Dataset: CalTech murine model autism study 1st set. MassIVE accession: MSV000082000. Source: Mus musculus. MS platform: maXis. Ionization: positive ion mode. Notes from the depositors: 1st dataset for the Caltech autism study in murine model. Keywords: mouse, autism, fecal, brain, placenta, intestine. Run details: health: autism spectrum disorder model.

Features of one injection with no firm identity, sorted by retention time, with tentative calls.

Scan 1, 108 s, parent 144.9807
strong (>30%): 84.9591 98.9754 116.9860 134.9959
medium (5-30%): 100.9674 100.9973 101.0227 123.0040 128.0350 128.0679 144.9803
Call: Likely inorganic or metal-containing ion.

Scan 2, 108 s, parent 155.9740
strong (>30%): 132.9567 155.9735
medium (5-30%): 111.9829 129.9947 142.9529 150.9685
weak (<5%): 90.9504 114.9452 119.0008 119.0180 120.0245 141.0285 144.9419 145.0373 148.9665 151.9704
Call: Likely inorganic or metal-containing ion.

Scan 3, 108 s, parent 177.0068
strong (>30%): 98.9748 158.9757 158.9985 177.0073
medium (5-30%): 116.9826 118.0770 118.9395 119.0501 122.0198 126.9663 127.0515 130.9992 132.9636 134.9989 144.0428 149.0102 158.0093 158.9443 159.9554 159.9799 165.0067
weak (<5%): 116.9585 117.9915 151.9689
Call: Likely metal adduct ion.
